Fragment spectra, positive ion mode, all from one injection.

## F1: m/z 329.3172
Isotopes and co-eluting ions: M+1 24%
268.264|100 [C17H34NO+ (C2H7NO lost)]  329.317|15 [C19H41N2O2+ (precursor)]
Annotation?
Tentative composition C19H41N2O2+. (p = 0.87). Elutes at 186 s. Energy setting: 30.
Candidates for C19H40N2O2 [M+H]+, with the chance of each: N,N-dimethyl-3-(tetradecanoylamino)propan-1-amine oxide, CCCCCCCCCCCCCC(=O)NCCC[N+](C)(C)[O-]: 0.13 | not listed: 0.87

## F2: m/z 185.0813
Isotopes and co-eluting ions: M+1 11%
114.091|3  125.060|30 [C7H9O2+ (C2H4O2 lost)]  153.055|100 [C8H9O3+ (CH4O lost)]
154.063|33 [C8H10O3+•]  167.053|3  170.056|5
185.081|62 [C9H13O4+ (precursor)]
Which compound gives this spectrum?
[M+H]+ of C9H12O4; best candidate, uncertain: 3,4,5-Trimethoxyphenol, COc1cc(O)cc(OC)c1OC. Class: Phenols. (p = 0.53). Elutes at 175 s. Energy setting: 30.
Candidates for C9H12O4 [M+H]+, with the chance of each: 3,4,5-Trimethoxyphenol, COc1cc(O)cc(OC)c1OC: 0.53 | 2,3,5-trimethoxyphenol, COc1cc(O)c(OC)c(OC)c1: 0.06 | 2,4,5-trimethoxyphenol, COc1cc(OC)c(OC)cc1O: 0.06 | 2,4,6-Trimethoxyphenol, COc1cc(OC)c(O)c(OC)c1: 0.05 | not listed: 0.30

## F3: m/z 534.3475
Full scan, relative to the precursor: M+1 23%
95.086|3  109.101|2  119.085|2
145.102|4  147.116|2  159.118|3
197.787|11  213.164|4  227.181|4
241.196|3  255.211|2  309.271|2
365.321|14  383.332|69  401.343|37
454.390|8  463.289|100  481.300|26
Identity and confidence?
Ion C27H52NO7S+, likely [M+NH4]+ of C27H48O7S; structure open. Elutes at 177 s. Energy setting: 30.

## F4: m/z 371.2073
91.057|5  123.044|22 [C7H7O2+]  129.055|4
133.101|7 [C10H13+]  137.096|4  139.039|100 [C7H7O3+]
147.044|22 [C9H7O2+]  147.065|4 [C6H11O4+]  151.039|4
161.060|2  165.055|10 [C9H9O3+]  165.128|3
191.144|5 [C13H19O+ (C6H12O6 lost)]  203.001|12  207.065|5
209.154|14 [C13H21O2+ (C6H10O5 lost)]  273.077|2  287.023|6
291.087|10
Identity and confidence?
Ion C19H31O7+, likely [M+H]+ of C19H30O7; structure open. This scan alone may not settle the call. (p = 0.78) The spectrum may be mixed. Elutes at 163 s. Energy setting: 30.

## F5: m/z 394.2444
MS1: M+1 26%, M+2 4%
89.060|27 [C4H9O2+]  133.085|30 [C6H13O3+]  133.101|22 [C10H13+]
151.112|40 [C10H15O+]  169.122|44 [C10H17O2+]  187.133|87 [C10H19O3+]
197.174|100  258.191|19  332.224|19
394.244|35 [C18H36NO8+ (precursor)]
Identity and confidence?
Tentative composition C18H36NO8+. This scan alone may not settle the call. (p = 0.69). Elutes at 173 s. Energy setting: 30.

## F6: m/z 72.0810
53.088|4  55.055|21 [C4H7+ (NH3 lost)]  72.081|100 [C4H10N+ (precursor)]
What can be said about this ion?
Composition C4H10N+; not identified further. This scan alone may not settle the call. (p = 0.98). Elutes at 168 s. Energy setting: 30.

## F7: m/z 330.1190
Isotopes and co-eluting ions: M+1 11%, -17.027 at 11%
102.930|10  161.060|18 [C10H9O2+ (C4H11NO6 lost)]  163.039|41 [C9H7O3+ (C5H13NO5 lost)]
177.057|11  189.055|64 [C11H9O3+ (C3H11NO5 lost)]  193.048|16
213.055|10 [C13H9O3+ (CH11NO5 lost)]  231.065|16 [C13H11O4+ (CH9NO4 lost)]  235.061|100 [C12H11O5+ (C2H9NO3 lost)]
259.061|20 [C14H11O5+ (H9NO3 lost)]  277.073|13  295.082|21 [C14H15O7+ (H2O + NH3 lost)]
What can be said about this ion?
Tentative composition C14H20NO8+. (p = 0.80). Elutes at 220 s. Energy setting: 30.

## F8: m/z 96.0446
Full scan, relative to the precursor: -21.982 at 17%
55.340|1  67.643|1  72.645|1
79.042|25 [C5H5N+•]  96.045|100 [C5H6NO+ (precursor)]
Identity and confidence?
Ion C5H6NO+, likely [M+H]+ of C5H5NO; structure open. This scan alone may not settle the call. (p = 0.71). Elutes at 168 s. Energy setting: 30.
Candidates for C5H5NO [M+H]+, with the chance of each: Pyridine-N-oxide, [O-][n+]1ccccc1: 0.29 | not listed: 0.71

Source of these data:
Organism: Homo sapiens
Acquired on: Thermo Q Exactive Plus Orbitrap
Sample metadata: material: jejunum lumen supernatant; method: HILIC, positive mode; time: time point 7; factor: Time point 7
Project: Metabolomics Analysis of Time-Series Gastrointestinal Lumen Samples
